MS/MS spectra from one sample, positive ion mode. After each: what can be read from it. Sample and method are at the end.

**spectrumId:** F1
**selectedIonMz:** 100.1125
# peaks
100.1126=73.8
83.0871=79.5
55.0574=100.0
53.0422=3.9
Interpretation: The ion is C6H14N+. It comes off at 18.3 min.

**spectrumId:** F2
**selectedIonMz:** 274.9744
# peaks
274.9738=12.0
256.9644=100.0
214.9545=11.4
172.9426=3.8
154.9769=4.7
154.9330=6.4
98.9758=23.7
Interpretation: Reads as inorganic or metal-containing ion. Estimated probability 0.80. It comes off at 18.4 min.

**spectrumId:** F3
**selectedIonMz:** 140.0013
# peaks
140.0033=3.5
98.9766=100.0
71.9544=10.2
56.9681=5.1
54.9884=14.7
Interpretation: Reads as inorganic or metal-containing ion. Estimated probability 0.80. It comes off at 18.4 min.

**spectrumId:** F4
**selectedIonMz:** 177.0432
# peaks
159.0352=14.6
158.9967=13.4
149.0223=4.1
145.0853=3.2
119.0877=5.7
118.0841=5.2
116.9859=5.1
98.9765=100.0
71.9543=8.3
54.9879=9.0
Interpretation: Reads as metal adduct ion. Estimated probability 0.84. It comes off at 18.4 min.

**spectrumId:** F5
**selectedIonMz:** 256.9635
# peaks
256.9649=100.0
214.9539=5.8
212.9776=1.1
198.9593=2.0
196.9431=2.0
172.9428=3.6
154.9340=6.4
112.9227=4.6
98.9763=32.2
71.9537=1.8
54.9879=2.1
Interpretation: Reads as inorganic or metal-containing ion. Estimated probability 0.80. It comes off at 18.4 min.

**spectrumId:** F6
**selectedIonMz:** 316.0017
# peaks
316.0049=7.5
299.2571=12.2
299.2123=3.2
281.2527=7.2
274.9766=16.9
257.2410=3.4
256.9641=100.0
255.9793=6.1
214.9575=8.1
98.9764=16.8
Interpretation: Reads as inorganic or metal-containing ion. Estimated probability 0.80. It comes off at 18.4 min.

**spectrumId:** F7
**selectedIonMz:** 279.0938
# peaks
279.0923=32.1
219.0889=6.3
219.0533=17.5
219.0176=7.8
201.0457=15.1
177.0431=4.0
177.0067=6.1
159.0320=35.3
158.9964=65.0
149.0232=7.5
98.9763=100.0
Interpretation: The ion is C18H16OP+. Some main peaks are unassigned, so the spectrum may be mixed. It comes off at 18.5 min.

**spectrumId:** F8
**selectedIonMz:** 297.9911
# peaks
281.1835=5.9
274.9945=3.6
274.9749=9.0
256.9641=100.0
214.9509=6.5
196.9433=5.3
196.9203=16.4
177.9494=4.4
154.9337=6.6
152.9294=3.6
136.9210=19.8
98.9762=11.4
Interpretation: Reads as inorganic or metal-containing ion. Estimated probability 0.80. It comes off at 18.5 min.

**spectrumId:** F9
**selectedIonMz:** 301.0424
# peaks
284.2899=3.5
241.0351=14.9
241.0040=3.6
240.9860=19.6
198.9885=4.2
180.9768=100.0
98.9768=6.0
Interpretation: Reads as inorganic or metal-containing ion. Estimated probability 0.80. It comes off at 18.5 min.

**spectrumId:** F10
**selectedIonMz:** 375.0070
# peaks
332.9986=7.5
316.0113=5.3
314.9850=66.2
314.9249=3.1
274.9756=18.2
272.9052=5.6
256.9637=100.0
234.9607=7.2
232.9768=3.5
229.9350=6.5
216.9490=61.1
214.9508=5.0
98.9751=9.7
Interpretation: Reads as inorganic or metal-containing ion. Estimated probability 0.80. It comes off at 18.5 min.

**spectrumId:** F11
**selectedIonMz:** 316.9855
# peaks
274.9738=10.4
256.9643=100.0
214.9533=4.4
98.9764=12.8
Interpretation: Reads as inorganic or metal-containing ion. Estimated probability 0.80. It comes off at 18.6 min.

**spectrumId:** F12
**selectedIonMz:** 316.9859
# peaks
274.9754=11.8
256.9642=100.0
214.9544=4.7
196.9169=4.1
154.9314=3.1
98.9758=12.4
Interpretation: Reads as inorganic or metal-containing ion. Estimated probability 0.80. It comes off at 19.0 min.

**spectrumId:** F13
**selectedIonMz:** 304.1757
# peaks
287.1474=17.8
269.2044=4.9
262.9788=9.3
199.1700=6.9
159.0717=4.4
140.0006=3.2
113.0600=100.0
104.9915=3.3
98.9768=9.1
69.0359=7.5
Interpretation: Tentative composition C14H26NO6+. The call may need more than this one scan. Estimated probability 0.67. It comes off at 19.5 min.
Possible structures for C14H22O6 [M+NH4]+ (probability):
C=C(C)C(=O)OCCOCCOCCOC(=O)C(=C)C: 49%
other: 51%
Assigned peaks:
199.1700 C12H23O2+
113.0600 C6H9O2+

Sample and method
Species: Homo sapiens
Treatment: electroconvulsive therapy
Method: QTOF positive mode
Clinical group: treatment-resistant depression
Material: blood plasma
Time: baseline before first ECT
Project: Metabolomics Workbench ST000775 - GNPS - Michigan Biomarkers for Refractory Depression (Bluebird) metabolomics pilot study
